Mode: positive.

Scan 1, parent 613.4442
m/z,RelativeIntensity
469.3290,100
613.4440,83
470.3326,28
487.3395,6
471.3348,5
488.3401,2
Best ion formula, uncertain: C36H62NaO6+. RT = 340 s.
Peak formulas, by exact mass: 469.3290 C28H46NaO4+ | 487.3395 C28H48NaO5+ | 613.4440 precursor

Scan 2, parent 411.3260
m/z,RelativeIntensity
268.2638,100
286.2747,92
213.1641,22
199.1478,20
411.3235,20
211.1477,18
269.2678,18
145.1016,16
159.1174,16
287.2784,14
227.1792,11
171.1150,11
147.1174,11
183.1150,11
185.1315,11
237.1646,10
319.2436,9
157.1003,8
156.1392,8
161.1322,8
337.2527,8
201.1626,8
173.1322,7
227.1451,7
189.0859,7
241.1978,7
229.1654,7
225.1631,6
Best ion formula, uncertain: C28H43O2+. Some main peaks are unassigned, so the spectrum may be mixed. RT = 341 s

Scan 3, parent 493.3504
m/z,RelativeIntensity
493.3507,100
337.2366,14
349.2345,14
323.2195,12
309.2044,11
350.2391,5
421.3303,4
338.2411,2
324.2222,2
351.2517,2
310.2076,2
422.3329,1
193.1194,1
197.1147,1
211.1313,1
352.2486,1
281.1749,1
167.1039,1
Best ion formula, uncertain: C27H50NaO6+. RT = 342 s.
Peak formulas, by exact mass: 193.1194 C10H18NaO2+ | 197.1147 C9H18NaO3+ | 211.1313 C10H20NaO3+ | 309.2044 C16H30NaO4+ | 323.2195 C17H32NaO4+ | 337.2366 C20H33O4+ | 349.2345 C19H34NaO4+ | 421.3303 C26H45O4+ (loss of CH5NaO2) | 493.3507 precursor

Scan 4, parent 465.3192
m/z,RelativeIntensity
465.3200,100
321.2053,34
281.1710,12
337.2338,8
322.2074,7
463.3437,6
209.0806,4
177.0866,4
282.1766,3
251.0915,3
Best ion formula, uncertain: C25H46NaO6+. RT = 343 s

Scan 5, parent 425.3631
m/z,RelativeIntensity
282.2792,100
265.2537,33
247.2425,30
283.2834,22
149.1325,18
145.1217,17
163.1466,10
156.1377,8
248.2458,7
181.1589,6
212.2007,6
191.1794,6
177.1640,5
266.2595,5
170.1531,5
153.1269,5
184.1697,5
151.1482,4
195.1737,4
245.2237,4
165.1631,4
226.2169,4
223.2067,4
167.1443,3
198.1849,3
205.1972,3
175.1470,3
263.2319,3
Likely formula C26H48O4 ([M+H]+, ion C26H49O4+). RT = 346 s

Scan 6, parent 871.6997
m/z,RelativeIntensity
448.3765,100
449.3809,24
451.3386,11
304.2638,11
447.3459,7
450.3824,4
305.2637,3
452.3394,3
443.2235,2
Likely formula C26H48O4 ([2M+Na]+, ion C52H96NaO8+). This ion alone may not settle the call. RT = 347 s.
Peak formulas, by exact mass: 451.3386 C25H48NaO5+

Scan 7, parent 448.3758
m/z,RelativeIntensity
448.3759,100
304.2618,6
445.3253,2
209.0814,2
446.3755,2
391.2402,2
Composition C26H51NNaO3+; not identified further. This ion alone may not settle the call. RT = 349 s

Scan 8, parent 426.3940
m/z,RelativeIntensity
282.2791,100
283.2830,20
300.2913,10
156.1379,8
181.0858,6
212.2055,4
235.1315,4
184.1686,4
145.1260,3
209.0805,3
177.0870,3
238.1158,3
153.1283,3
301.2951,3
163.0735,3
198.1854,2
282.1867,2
Likely formula C26H51NO3 ([M+H]+, ion C26H52NO3+). RT = 350 s.
Peak formulas, by exact mass: 156.1379 C9H18NO+ | 282.2791 C18H36NO+
Possible structures for C26H51NO3 [M+H]+ (probability): N-octanoyl-3-ketodihydrosphingosine, CCCCCCCCCCCCCCCC(=O)C(CO)NC(=O)CCCCCCC, p=0.13 | something else, p=0.87

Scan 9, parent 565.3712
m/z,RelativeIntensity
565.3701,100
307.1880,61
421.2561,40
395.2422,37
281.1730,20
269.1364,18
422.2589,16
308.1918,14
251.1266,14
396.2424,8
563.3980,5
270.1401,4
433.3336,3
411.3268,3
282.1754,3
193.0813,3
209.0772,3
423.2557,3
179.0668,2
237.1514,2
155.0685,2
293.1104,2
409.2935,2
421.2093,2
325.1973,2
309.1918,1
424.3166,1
Best ion formula, uncertain: C30H54NaO8+. RT = 354 s.
Peak formulas, by exact mass: 269.1364 C12H22NaO5+ | 281.1730 C14H26NaO4+ | 307.1880 C16H28NaO4+ | 395.2422 C22H35O6+ | 411.3268 C28H43O2+ | 421.2561 C22H38NaO6+ | 565.3701 precursor

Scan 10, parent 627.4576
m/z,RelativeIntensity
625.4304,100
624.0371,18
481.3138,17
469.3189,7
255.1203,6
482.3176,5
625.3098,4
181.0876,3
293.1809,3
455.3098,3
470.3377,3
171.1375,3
Best ion formula, uncertain: C37H64NaO6+. This ion alone may not settle the call. Some main peaks are unassigned, so the spectrum may be mixed. RT = 356 s

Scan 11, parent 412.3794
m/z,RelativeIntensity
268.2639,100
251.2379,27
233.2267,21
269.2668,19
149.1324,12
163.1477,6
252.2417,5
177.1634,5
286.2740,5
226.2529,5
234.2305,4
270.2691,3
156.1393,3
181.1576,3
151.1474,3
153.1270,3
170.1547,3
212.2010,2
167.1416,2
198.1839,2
Likely formula C25H49NO3 ([M+H]+, ion C25H50NO3+). RT = 357 s.
Peak formulas, by exact mass: 149.1324 C11H17+ | 163.1477 C12H19+ | 177.1634 C13H21+ | 226.2529 C15H32N+ | 251.2379 C17H31O+ | 268.2639 C17H34NO+ | 286.2740 C17H36NO2+

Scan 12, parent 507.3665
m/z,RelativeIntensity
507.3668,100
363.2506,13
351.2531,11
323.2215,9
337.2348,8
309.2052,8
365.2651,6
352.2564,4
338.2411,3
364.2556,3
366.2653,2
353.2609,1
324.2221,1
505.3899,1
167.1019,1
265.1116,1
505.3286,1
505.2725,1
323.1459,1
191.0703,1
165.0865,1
Best ion formula, uncertain: C28H52NaO6+. RT = 358 s.
Peak formulas, by exact mass: 191.0703 C11H11O3+ | 309.2052 C18H29O4+ | 323.1459 C15H24NaO6+ | 323.2215 C19H31O4+ | 337.2348 C18H34NaO4+ | 351.2531 C21H35O4+ | 363.2506 C20H36NaO4+ | 365.2651 C20H38NaO4+ | 507.3668 precursor

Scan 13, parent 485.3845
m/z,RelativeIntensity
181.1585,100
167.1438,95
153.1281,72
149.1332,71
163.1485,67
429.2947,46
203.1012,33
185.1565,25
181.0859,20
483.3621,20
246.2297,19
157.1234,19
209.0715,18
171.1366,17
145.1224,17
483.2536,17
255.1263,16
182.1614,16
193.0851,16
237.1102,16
Best ion formula, uncertain: C28H53O6+. RT = 358 s.
Peak formulas, by exact mass: 145.1224 C8H17O2+ | 149.1332 C11H17+ | 153.1281 C10H17O+ | 163.1485 C12H19+ | 167.1438 C11H19O+ | 181.0859 C10H13O3+ | 181.1585 C12H21O+ | 193.0851 C11H13O3+

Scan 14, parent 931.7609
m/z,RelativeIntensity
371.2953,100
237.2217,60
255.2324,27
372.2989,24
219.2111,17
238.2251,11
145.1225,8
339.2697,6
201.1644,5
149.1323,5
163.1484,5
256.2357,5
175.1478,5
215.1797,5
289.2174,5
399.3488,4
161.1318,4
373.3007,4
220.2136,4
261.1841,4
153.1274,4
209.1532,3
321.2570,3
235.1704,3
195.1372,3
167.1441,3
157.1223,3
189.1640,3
Fragments with one fitting formula: 163.1484 C12H19+, 149.1323 C11H17+, 145.1225 C8H17O2+. RT = 363 s

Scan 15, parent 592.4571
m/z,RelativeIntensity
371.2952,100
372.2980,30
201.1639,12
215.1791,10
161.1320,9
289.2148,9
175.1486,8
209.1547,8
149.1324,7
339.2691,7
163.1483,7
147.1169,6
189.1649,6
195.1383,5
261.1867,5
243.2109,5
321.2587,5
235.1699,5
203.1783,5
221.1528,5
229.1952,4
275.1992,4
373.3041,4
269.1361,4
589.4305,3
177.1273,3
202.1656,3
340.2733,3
Best ion formula, uncertain: C35H62NO6+. RT = 364 s.
Peak formulas, by exact mass: 147.1169 C11H15+ | 149.1324 C11H17+ | 161.1320 C12H17+ | 163.1483 C12H19+ | 175.1486 C13H19+ | 195.1383 C12H19O2+ | 201.1639 C15H21+ | 215.1791 C16H23+ | 221.1528 C14H21O2+ | 235.1699 C15H23O2+ | 243.2109 C18H27+ | 321.2587 C24H33+ | 371.2952 C25H39O2+

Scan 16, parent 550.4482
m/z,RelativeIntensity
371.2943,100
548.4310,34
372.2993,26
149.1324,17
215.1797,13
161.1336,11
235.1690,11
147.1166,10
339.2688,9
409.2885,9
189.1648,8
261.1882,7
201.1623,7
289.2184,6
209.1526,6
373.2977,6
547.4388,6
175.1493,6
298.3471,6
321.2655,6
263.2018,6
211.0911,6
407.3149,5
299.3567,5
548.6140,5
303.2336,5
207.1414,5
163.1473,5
Fragments with one fitting formula: 149.1324 C11H17+, 147.1166 C11H15+. RT = 364 s

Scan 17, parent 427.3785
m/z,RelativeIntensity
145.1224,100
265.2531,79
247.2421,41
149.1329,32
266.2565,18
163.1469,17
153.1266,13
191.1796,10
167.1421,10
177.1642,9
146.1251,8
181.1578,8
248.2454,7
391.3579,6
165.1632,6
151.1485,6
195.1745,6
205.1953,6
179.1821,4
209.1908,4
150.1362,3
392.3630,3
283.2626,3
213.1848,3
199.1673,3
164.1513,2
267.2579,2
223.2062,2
[M+H]+ of C26H50O4; a weak lead is 9-pentanoyloxyhenicosanoic acid, CCCCCCCCCCCCC(CCCCCCCC(=O)O)OC(=O)CCCC or something close to it. RT = 366 s.
Peak formulas, by exact mass: 145.1224 C8H17O2+ | 149.1329 C11H17+ | 151.1485 C11H19+ | 153.1266 C10H17O+ | 165.1632 C12H21+ | 167.1421 C11H19O+ | 177.1642 C13H21+ | 181.1578 C12H21O+ | 191.1796 C14H23+ | 195.1745 C13H23O+ | 205.1953 C15H25+ | 265.2531 C18H33O+ | 391.3579 C26H47O2+ (loss of 2 H2O)

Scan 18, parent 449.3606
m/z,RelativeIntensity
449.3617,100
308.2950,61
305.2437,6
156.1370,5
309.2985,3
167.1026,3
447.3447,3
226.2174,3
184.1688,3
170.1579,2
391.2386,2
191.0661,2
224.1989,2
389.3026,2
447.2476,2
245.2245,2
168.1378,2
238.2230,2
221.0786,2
Composition C26H50NaO4+; not identified further. This ion alone may not settle the call. RT = 366 s

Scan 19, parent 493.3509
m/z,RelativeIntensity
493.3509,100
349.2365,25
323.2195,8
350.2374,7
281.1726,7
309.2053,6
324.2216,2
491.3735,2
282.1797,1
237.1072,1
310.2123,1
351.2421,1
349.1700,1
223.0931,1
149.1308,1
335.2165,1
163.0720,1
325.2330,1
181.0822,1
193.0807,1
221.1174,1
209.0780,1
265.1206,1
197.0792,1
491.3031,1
Best ion formula, uncertain: C27H50NaO6+. RT = 368 s

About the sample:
Acquired on: maXis
Sample: method: LC-MS/MS, maXis Q-ToF, positive mode; material: synthetic acyl ester mixture with fatty acid C8:0; run type: standard
Data set: Synthetic mixtures of acyl esters
Keywords: acyl esters, lipid
